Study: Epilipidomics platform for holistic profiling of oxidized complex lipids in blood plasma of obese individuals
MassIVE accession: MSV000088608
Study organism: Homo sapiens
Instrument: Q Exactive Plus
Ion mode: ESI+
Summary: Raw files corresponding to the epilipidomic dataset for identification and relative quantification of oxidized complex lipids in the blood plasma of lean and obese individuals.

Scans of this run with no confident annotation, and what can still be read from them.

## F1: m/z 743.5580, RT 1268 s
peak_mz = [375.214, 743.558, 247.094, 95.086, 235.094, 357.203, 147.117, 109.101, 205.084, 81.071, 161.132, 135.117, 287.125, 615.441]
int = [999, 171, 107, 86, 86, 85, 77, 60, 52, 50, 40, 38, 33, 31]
Tentative composition C47H76NaO5+. This ion alone may not settle the call.

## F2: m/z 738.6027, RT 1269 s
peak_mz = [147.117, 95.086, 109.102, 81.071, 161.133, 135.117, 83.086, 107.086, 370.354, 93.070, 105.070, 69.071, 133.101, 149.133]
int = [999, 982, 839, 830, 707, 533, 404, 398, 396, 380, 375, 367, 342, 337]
annotation = ["", "C7H11+", "C8H13+", "C6H9+", "", "", "C6H11+", "C8H11+", "", "C7H9+", "C8H9+", "C5H9+", "", "C11H17+"]
Likely formula C47H76O5 ([M+NH4]+, ion C47H80NO5+). Estimated probability 0.87.
Chance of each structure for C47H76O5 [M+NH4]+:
- 0.35 CCCCCC(O)C=CC1C(=O)CC(O)C1CC=CCCCC(=O)OC1CCC2(C)C(=CCC3C2CCC2(C)C(C(C)CCCC(C)C)CCC32)C1
- 0.65 other

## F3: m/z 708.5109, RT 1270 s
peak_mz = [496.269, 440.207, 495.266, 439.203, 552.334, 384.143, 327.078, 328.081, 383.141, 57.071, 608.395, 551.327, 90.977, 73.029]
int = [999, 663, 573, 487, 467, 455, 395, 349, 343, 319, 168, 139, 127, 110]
By mass alone: 73.029 C3H5O2+.

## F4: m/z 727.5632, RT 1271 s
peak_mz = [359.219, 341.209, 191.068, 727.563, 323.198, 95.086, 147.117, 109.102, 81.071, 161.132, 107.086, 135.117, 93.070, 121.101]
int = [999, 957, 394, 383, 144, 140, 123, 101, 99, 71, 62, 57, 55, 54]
Tentative composition C47H76NaO4+.

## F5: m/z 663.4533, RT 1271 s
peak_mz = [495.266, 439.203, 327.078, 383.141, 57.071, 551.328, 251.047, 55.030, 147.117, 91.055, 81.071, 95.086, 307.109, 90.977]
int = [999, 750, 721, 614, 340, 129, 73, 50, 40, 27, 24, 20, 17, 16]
Composition C42H64O4P+; not identified further.

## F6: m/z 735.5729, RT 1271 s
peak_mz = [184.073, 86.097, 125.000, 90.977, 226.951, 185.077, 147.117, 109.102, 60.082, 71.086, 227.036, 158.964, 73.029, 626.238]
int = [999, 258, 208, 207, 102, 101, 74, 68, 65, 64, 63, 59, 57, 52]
By mass alone: 109.102 C8H13+, 86.097 C5H12N+.

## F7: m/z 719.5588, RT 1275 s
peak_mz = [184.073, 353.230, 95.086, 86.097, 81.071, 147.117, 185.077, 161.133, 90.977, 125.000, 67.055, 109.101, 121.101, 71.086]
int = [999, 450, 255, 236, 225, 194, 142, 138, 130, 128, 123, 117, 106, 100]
By mass alone: 109.101 C8H13+, 95.086 C7H11+, 86.097 C5H12N+, 71.086 C5H11+.

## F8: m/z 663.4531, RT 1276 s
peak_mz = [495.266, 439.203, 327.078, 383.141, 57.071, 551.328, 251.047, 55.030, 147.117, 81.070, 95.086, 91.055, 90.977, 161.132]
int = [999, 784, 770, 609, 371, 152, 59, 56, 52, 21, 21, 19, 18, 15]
Composition C42H64O4P+; not identified further.

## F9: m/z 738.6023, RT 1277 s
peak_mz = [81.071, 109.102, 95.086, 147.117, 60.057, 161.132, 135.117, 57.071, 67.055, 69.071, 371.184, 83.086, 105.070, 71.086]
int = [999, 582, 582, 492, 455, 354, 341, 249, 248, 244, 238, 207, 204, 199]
annotation = ["C6H9+", "C8H13+", "C7H11+", "", "", "", "", "C4H9+", "C5H7+", "C5H9+", "", "C6H11+", "C8H9+", "C5H11+"]
Likely formula C47H76O5 ([M+NH4]+, ion C47H80NO5+). Estimated probability 0.87.
Chance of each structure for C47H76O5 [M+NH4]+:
- 0.35 CCCCCC(O)C=CC1C(=O)CC(O)C1CC=CCCCC(=O)OC1CCC2(C)C(=CCC3C2CCC2(C)C(C(C)CCCC(C)C)CCC32)C1
- 0.65 other

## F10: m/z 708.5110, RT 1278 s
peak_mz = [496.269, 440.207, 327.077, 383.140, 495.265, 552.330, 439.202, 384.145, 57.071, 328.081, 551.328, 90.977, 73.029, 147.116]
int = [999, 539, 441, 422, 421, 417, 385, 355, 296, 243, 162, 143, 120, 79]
By mass alone: 73.029 C3H5O2+.

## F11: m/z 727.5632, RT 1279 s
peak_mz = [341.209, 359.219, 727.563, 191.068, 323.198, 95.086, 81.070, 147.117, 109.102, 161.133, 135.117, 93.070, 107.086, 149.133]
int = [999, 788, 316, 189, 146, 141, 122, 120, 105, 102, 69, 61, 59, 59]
Tentative composition C47H76NaO4+.

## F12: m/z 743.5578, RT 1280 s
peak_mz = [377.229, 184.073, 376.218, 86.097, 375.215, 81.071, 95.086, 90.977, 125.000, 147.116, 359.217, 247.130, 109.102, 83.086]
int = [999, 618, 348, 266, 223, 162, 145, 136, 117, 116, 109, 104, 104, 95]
By mass alone: 109.102 C8H13+, 95.086 C7H11+, 86.097 C5H12N+, 83.086 C6H11+, 81.071 C6H9+.

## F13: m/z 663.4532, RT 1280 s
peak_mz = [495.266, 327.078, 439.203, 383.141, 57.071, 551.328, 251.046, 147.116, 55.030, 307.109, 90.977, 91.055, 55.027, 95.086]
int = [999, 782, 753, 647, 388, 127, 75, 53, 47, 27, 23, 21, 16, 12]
Composition C42H64O4P+; not identified further.

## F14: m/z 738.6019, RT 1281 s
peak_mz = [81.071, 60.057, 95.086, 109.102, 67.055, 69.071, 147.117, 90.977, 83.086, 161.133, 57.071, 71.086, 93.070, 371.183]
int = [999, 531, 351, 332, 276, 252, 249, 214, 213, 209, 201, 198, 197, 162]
annotation = ["C6H9+", "", "C7H11+", "C8H13+", "C5H7+", "C5H9+", "", "", "C6H11+", "", "C4H9+", "C5H11+", "C7H9+", ""]
Likely formula C47H76O5 ([M+NH4]+, ion C47H80NO5+). Estimated probability 0.85.
Chance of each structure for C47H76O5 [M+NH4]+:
- 0.35 CCCCCC(O)C=CC1C(=O)CC(O)C1CC=CCCCC(=O)OC1CCC2(C)C(=CCC3C2CCC2(C)C(C(C)CCCC(C)C)CCC32)C1
- 0.65 other

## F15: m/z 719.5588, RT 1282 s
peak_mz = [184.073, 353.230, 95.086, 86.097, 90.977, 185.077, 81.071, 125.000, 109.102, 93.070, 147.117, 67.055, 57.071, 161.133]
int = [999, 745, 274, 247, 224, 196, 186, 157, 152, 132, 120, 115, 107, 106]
By mass alone: 109.102 C8H13+, 95.086 C7H11+, 93.070 C7H9+, 86.097 C5H12N+, 81.071 C6H9+.

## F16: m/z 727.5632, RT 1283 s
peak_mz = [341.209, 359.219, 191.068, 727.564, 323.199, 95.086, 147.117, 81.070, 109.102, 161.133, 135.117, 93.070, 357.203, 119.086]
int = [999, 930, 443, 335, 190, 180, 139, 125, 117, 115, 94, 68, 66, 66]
Tentative composition C47H76NaO4+.

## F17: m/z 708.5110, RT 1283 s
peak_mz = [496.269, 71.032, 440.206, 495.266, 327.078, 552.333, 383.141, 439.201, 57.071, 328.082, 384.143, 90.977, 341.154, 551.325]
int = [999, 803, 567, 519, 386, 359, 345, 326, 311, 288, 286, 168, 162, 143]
Unassigned.

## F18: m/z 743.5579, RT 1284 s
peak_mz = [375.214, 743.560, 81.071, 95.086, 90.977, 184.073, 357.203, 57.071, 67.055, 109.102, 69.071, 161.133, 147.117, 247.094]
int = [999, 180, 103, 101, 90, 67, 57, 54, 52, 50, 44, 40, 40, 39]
Tentative composition C47H76NaO5+. This ion alone may not settle the call.

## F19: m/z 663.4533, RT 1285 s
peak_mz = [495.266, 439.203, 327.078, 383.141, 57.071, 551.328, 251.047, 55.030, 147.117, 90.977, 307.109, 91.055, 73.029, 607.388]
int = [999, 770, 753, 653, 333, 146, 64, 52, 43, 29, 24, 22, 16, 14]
Composition C42H64O4P+; not identified further.

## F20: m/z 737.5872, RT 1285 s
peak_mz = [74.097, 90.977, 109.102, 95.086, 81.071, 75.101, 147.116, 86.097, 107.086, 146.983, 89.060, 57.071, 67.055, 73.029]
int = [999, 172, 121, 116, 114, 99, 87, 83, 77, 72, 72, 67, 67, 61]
By mass alone: 109.102 C8H13+, 107.086 C8H11+, 95.086 C7H11+, 89.060 C4H9O2+, 86.097 C5H12N+, 74.097 C4H12N+, 73.029 C3H5O2+. Ranked ion formulas (unconfirmed): C39H81N2O10+ (score 0.08, explains 51%).

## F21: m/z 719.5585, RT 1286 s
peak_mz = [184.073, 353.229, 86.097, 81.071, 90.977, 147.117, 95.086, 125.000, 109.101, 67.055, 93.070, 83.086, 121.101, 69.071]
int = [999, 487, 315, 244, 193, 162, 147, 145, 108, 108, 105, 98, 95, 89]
By mass alone: 109.101 C8H13+, 95.086 C7H11+, 93.070 C7H9+, 86.097 C5H12N+, 83.086 C6H11+, 81.071 C6H9+.

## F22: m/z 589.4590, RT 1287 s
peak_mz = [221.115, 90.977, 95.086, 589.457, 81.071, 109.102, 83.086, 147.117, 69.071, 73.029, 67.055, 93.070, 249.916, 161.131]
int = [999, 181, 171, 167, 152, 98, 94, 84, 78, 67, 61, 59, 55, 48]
annotation = ["C11H18NaO3+", "", "C7H11+", "precursor", "C6H9+", "C8H13+", "C6H11+", "", "C5H9+", "C3H5O2+", "C5H7+", "C7H9+", "", ""]
A weak lead: CE 11:2;O, C38H62O3, [M+Na]+. Estimated probability 0.59.

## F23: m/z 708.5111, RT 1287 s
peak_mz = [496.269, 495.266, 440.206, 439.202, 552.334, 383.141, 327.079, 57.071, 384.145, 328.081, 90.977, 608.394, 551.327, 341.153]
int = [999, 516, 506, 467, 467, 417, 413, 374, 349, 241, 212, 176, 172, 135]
Not annotated.

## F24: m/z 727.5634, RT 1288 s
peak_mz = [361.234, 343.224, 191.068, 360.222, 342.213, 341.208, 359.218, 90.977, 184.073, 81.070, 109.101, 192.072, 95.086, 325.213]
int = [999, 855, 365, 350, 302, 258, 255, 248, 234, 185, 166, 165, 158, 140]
By mass alone: 109.101 C8H13+, 95.086 C7H11+, 81.070 C6H9+.

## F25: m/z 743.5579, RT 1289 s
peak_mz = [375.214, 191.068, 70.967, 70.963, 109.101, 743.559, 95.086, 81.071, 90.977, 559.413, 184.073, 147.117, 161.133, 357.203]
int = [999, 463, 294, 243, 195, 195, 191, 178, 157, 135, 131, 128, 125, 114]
By mass alone: 109.101 C8H13+, 95.086 C7H11+, 81.071 C6H9+.

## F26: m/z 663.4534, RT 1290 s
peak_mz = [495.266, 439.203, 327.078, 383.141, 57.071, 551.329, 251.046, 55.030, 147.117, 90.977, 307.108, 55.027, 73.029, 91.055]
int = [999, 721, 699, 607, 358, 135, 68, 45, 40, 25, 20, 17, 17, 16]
Composition C42H64O4P+; not identified further.

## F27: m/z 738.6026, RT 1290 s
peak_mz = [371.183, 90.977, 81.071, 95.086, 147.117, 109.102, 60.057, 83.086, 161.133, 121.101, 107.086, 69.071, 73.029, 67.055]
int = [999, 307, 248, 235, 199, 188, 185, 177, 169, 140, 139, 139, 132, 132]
annotation = ["", "", "C6H9+", "C7H11+", "", "C8H13+", "", "C6H11+", "", "", "C8H11+", "C5H9+", "C3H5O2+", "C5H7+"]
Likely formula C47H76O5 ([M+NH4]+, ion C47H80NO5+). A better scan would help confirm this. Estimated probability 0.81.
Chance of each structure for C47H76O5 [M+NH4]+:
- 0.28 CCCCCC(O)C=CC1C(=O)CC(O)C1CC=CCCCC(=O)OC1CCC2(C)C(=CCC3C2CCC2(C)C(C(C)CCCC(C)C)CCC32)C1
- 0.72 other

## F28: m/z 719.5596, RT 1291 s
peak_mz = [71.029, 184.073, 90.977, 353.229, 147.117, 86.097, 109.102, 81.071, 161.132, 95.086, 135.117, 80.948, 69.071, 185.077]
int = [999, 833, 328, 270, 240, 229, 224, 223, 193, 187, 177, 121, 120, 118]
By mass alone: 109.102 C8H13+, 95.086 C7H11+, 86.097 C5H12N+, 81.071 C6H9+.

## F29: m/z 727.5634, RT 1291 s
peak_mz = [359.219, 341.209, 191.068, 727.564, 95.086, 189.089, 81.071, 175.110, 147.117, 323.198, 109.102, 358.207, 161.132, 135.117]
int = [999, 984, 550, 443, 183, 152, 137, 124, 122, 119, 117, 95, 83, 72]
Tentative composition C47H76NaO4+.
